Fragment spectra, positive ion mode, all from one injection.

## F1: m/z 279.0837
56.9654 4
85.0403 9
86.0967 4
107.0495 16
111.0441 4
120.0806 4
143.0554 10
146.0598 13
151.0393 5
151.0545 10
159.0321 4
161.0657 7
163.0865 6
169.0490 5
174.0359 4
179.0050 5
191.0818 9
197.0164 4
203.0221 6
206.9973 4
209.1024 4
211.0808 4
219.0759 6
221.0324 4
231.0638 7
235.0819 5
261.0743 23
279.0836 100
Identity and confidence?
Precursor loses H2O to 261.0743. Fragments with one fitting formula: 120.0806 C8H10N+, 111.0441 C6H7O2+, 107.0495 C7H7O+, 86.0967 C5H12N+, 85.0403 C3H5N2O+. Observed at 0.3 min.

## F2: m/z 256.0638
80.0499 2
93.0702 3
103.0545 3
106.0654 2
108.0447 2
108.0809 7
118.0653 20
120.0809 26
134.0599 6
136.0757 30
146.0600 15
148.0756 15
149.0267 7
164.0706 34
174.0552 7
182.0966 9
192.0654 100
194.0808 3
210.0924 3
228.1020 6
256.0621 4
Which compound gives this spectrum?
Candidate ion formulas, none certain: C11H14NO4S+ 0.84. The first would be C11H13NO4S as [M+H]+. If C11H14NO4S+: fragment formulas: 192.0654 C10H10NO3+, 174.0552 C10H8NO2+, 164.0706 C9H10NO2+, 149.0267 C5H9O3S+, 148.0756 C9H10NO+, 146.0600 C9H8NO+, 136.0757 C8H10NO+, 134.0599 C8H8NO+, 120.0809 C8H10N+, 118.0653 C8H8N+, 108.0809 C7H10N+. Observed at 0.4 min.

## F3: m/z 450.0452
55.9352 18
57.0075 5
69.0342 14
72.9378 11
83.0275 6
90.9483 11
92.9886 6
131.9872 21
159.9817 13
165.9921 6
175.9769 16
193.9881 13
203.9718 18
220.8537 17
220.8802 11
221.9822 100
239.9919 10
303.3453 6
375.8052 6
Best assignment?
Likely inorganic or metal-containing ion. Observed at 0.5 min.

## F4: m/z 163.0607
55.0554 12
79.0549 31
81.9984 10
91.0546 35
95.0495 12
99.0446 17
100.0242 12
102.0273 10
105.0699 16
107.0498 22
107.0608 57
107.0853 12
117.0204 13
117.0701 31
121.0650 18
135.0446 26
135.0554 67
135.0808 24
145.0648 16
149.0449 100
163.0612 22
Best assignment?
Likely siloxane background ion. Observed at 0.4 min.

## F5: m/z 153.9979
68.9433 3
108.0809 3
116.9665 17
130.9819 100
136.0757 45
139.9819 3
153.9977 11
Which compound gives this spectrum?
Likely inorganic or metal-containing ion. Observed at 0.2 min.

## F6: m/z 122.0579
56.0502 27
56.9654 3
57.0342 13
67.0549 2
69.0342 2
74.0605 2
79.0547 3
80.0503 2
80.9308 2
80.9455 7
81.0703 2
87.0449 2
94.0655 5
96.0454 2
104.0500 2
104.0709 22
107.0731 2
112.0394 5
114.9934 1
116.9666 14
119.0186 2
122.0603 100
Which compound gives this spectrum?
Likely inorganic or metal-containing ion. A better scan would help confirm this. Observed at 0.3 min.

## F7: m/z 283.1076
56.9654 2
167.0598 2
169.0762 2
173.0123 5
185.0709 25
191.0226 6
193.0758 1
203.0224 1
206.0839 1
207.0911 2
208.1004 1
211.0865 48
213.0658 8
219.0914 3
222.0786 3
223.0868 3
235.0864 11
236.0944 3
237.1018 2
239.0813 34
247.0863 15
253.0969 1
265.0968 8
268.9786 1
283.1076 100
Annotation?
Ion C16H15N2O3+, likely [M+H]+ of C16H14N2O3; structure open. Observed at 0.3 min.
Annotated peaks: 169.0762 C11H9N2+; 185.0709 C11H9N2O+ loss of C5H6O2; 211.0865 C13H11N2O+ loss of C3H4O2; 213.0658 C12H9N2O2+ loss of C4H6O; 219.0914 C15H11N2+ loss of CH2O2 + H2O; 223.0868 C14H11N2O+ loss of C2H4O2; 235.0864 C15H11N2O+ loss of CH4O2; 239.0813 C14H11N2O2+ loss of C2H4O; 247.0863 C16H11N2O+ loss of 2 H2O; 283.1076 C16H15N2O3+ (precursor)

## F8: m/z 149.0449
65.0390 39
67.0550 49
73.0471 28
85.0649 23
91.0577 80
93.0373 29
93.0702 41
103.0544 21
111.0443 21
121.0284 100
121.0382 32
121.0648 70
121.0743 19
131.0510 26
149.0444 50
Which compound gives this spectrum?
Fragments with one fitting formula: 111.0443 C6H7O2+. Observed at 0.4 min.

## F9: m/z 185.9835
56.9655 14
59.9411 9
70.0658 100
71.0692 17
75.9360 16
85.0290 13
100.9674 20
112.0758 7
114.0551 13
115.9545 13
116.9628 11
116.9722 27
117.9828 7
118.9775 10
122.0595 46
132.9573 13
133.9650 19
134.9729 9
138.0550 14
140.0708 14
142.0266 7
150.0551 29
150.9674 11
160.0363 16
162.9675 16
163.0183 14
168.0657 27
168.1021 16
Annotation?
Likely inorganic or metal-containing ion. A better scan would help confirm this. Observed at 0.3 min.

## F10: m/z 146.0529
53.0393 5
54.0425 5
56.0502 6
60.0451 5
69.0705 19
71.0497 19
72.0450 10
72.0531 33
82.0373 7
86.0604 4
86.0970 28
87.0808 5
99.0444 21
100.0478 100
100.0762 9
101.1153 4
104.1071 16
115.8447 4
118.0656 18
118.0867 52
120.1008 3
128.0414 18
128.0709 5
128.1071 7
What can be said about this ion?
Precursor loses H2O to 128.0414, CH2O2 to 100.0478, C2H2O3 to 72.0531. Fragments with one fitting formula: 100.0762 C5H10NO+, 72.0450 C3H6NO+, 71.0497 C4H7O+, 69.0705 C5H9+. Observed at 0.5 min.

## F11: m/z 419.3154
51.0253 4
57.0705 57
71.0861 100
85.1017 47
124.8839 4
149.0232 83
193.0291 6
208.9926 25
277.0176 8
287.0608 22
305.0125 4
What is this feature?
Ion C26H43O4+, likely [M+H]+ of C26H42O4; structure open. Class: Benzene and substituted derivatives. Observed at 0.5 min.
Chance of each structure for C26H42O4 [M+H]+: Diisononyl phthalate, CC(C)CCCCCCOC(=O)c1ccccc1C(=O)OCCCCCCC(C)C: 0.30; Bis(3,5,5-trimethylhexyl) phthalate, CC(CCOC(=O)c1ccccc1C(=O)OCCC(C)CC(C)(C)C)CC(C)(C)C: 0.05; bis(2,4-dimethylheptyl) benzene-1,2-dicarboxylate, CCCC(C)CC(C)COC(=O)c1ccccc1C(=O)OCC(C)CC(C)CCC: 0.03; not listed: 0.62
Annotated peaks: 57.0705 C4H9+; 71.0861 C5H11+; 85.1017 C6H13+; 149.0232 C8H5O3+

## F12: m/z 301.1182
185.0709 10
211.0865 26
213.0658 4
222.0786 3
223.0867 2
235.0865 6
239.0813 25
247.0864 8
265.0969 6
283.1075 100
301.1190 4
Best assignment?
Tentatively 3,4,5-trihydroxy-1-(9H-pyrido[3,4-b]indol-1-yl)pentan-1-one, O=C(CC(O)C(O)CO)c1nccc2c1[nH]c1ccccc12 (C16H16N2O4, [M+H]+). Class: Harmala alkaloids. Observed at 0.3 min.
Chance of each structure for C16H16N2O4 [M+H]+: 3,4,5-trihydroxy-1-(9H-pyrido[3,4-b]indol-1-yl)pentan-1-one, O=C(CC(O)C(O)CO)c1nccc2c1[nH]c1ccccc12: 0.64; 3,4,5-trihydroxy-2-(9H-pyrido[3,4-b]indol-1-yl)pentanal, O=CC(c1nccc2c1[nH]c1ccccc12)C(O)C(O)CO: 0.03; not listed: 0.33
Annotated peaks: 185.0709 C11H9N2O+; 211.0865 C13H11N2O+ loss of C3H6O3; 235.0865 C15H11N2O+ loss of CH6O3; 239.0813 C14H11N2O2+ loss of C2H6O2; 247.0864 C16H11N2O+ loss of 3 H2O; 265.0969 C16H13N2O2+ loss of 2 H2O; 283.1075 C16H15N2O3+ loss of H2O; 301.1190 C16H17N2O4+ (precursor)

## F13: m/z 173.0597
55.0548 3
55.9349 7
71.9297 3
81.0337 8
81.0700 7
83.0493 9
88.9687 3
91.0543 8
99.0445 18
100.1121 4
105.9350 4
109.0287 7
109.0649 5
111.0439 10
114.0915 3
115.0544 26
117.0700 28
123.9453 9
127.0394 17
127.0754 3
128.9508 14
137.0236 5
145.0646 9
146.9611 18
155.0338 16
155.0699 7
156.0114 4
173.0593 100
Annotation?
Ion formula C11H9O2+; adduct and structure open. Observed at 0.4 min.

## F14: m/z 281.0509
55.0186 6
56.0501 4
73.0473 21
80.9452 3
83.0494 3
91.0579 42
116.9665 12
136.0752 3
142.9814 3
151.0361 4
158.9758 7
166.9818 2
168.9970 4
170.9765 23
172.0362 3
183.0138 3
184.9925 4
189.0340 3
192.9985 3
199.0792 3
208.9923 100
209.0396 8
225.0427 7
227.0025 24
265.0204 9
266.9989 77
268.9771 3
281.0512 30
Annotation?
Likely siloxane background ion. A better scan would help confirm this. Observed at 0.3 min.

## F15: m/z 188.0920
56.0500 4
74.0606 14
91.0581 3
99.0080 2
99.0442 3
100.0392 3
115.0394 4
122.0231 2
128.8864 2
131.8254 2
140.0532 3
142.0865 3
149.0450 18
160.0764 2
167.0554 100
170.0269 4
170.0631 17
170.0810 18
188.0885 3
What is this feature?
Likely siloxane background ion. Observed at 0.4 min.

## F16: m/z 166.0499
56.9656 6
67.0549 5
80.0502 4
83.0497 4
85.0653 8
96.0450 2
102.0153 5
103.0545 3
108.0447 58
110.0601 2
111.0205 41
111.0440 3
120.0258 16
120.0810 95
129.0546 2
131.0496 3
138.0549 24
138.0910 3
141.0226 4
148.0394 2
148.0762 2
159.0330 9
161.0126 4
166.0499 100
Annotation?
Ion C8H8NO3+, likely [M+H]+ of C8H7NO3; structure open. Observed at 0.4 min.

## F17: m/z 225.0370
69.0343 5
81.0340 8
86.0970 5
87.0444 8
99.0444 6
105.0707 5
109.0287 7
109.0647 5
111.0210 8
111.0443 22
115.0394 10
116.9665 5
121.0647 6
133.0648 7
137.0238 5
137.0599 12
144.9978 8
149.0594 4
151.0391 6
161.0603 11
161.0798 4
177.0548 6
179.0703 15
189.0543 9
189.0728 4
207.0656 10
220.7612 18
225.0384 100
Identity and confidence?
Fragments with one fitting formula: 115.0394 C5H7O3+, 111.0443 C6H7O2+, 109.0287 C6H5O2+, 99.0444 C5H7O2+, 87.0444 C4H7O2+, 81.0340 C5H5O+. Observed at 0.4 min.

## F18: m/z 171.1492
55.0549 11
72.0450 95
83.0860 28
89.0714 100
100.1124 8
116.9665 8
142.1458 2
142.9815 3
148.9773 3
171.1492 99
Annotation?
Ion C9H19N2O+, likely [M+H]+ of C9H18N2O; structure open. Observed at 0.2 min.
Chance of each structure for C9H18N2O [M+H]+: 3-Cyclohexyl-1,1-dimethylurea, CN(C)C(=O)NC1CCCCC1: 0.28; not listed: 0.72
Annotated peaks: 55.0549 C4H7+; 72.0450 C3H6NO+ loss of C6H13N; 83.0860 C6H11+ loss of C3H8N2O; 89.0714 C3H9N2O+ loss of C6H10; 100.1124 C6H14N+ loss of C3H5NO; 171.1492 C9H19N2O+ (precursor)

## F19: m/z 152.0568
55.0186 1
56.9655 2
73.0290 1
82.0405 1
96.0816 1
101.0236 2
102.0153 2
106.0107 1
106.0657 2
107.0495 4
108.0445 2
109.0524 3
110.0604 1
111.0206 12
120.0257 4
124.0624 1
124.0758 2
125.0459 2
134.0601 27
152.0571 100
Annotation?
Ion formula C5H6N5O+; adduct and structure open. A better scan would help confirm this. Observed at 0.3 min.

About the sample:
Listed for the study as a whole: Botrytis cinerea, Bacillus subtilis
Acquired on: Q Exactive HF
Method: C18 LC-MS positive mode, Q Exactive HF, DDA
Study: Botrytis-Bacillus - Interaction
